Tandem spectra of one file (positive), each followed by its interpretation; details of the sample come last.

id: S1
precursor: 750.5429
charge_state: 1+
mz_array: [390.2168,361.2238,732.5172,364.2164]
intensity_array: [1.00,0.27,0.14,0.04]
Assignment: Ion formula probably C43H77NO7P+. This scan alone may not settle the call. Observed at 20.6 min.

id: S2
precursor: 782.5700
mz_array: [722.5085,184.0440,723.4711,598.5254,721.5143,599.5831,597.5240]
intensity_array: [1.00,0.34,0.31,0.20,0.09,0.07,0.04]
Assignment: Ion formula probably C44H81NO8P+. Observed at 19.2 min.

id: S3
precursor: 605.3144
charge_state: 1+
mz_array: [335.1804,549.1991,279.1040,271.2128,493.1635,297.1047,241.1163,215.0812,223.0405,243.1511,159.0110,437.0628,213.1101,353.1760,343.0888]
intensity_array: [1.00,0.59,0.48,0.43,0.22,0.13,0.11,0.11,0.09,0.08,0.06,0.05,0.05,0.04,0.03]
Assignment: Ion formula C33H51O6P2+; adduct and structure open. This scan alone may not settle the call. Observed at 20.1 min.

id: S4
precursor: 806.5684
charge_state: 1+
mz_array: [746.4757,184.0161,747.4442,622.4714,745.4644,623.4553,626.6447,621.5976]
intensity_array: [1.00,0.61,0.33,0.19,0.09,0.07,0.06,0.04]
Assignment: Ion formula probably C46H81NO8P+. This scan alone may not settle the call. Much of the strong signal is not assigned to this ion. Observed at 17.9 min.

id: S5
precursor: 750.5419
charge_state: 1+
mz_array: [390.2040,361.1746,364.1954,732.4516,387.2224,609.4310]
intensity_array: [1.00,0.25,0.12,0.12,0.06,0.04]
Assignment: Ion formula probably C43H77NO7P+. Class: Glycerophospholipids. This scan alone may not settle the call. Observed at 20.4 min.
Assigned peaks: 390.2040 C18H33NO6P+

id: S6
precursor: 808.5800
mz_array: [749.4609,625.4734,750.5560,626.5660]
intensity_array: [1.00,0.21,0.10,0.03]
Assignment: Ion formula probably C44H84NNaO8P+. This scan alone may not settle the call. Much of the strong signal is not assigned to this ion. Observed at 20.9 min.

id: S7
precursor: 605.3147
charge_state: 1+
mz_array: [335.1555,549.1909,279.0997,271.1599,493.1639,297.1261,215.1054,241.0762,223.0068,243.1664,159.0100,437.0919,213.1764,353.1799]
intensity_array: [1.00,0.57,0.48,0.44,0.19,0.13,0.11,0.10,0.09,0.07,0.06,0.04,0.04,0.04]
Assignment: Likely Bis (2,4-di-tert-butylphenyl) pentaerythritol diphosphite, CC(C)(C)c1ccc(OP2OCC3(CO2)COP(Oc2ccc(C(C)(C)C)cc2C(C)(C)C)OC3)c(C(C)(C)C)c1 (C33H50O6P2, [M+H]+). Class: Benzene and substituted derivatives. This scan alone may not settle the call. Observed at 20.3 min.
Ranked candidates for C33H50O6P2 [M+H]+: Bis (2,4-di-tert-butylphenyl) pentaerythritol diphosphite, CC(C)(C)c1ccc(OP2OCC3(CO2)COP(Oc2ccc(C(C)(C)C)cc2C(C)(C)C)OC3)c(C(C)(C)C)c1 (73%); other (27%)
Assigned peaks: 271.1599 C11H29O3P2+; 241.0762 C8H19O4P2+

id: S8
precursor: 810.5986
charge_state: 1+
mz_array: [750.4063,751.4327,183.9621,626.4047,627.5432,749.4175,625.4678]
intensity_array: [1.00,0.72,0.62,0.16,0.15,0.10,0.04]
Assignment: Ion formula probably C46H85NO8P+. This scan alone may not settle the call. Much of the strong signal is not assigned to this ion. Observed at 21.0 min.

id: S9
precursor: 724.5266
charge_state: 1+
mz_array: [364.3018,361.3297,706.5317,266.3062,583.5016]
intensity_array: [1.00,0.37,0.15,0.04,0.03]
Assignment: Ion formula probably C41H75NO7P+. This scan alone may not settle the call. Observed at 20.1 min.

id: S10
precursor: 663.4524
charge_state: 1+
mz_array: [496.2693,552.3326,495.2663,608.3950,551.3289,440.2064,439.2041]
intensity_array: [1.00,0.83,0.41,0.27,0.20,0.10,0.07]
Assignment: Likely Tris(2,4-di-tert-butylphenyl)phosphate, CC(C)(C)c1ccc(OP(=O)(Oc2ccc(C(C)(C)C)cc2C(C)(C)C)Oc2ccc(C(C)(C)C)cc2C(C)(C)C)c(C(C)(C)C)c1 (C42H63O4P, [M+H]+). Observed at 21.2 min.

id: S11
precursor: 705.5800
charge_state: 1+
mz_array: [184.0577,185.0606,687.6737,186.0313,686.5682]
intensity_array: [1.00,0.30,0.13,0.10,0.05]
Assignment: Ion formula probably C40H82O7P+. This scan alone may not settle the call. Observed at 18.4 min.

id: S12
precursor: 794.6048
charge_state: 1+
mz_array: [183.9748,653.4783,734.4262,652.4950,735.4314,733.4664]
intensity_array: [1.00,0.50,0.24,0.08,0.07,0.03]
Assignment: Ion formula probably C46H85NO7P+. This scan alone may not settle the call. Much of the strong signal is not assigned to this ion. Observed at 20.8 min.

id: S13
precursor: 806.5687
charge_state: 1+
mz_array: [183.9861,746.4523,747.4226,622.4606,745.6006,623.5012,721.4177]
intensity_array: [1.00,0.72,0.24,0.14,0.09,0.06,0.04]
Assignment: Ion formula probably C46H81NO8P+. Observed at 18.1 min.

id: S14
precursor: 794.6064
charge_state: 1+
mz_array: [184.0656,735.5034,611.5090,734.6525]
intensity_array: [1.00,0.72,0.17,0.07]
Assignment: A weak lead: PC 38:3, C46H86NO8P, [M+H-H2O]+. This scan alone may not settle the call. Observed at 20.0 min.
Assigned peaks: 611.5090 C43H65NO+•

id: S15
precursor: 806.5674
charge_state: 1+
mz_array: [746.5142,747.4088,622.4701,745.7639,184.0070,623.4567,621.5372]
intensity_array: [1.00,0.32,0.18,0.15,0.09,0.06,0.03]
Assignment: Ion C46H81NO8P+, likely [M+H]+ of C46H80NO8P; structure open. Class: Glycerophospholipids. Observed at 18.7 min.
Assigned peaks: 746.5142 C43H73NO7P+

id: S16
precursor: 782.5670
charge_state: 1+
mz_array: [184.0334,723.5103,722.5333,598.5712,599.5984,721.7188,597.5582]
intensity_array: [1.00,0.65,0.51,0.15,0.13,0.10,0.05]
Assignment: Ion formula probably C44H81NO8P+. Observed at 19.0 min.

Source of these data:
Source: Homo sapiens
Instrument: LTQ Velos ETD
Clinical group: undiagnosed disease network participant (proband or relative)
Material: blood plasma
Method: LC-MS/MS lipidomics, positive mode
Data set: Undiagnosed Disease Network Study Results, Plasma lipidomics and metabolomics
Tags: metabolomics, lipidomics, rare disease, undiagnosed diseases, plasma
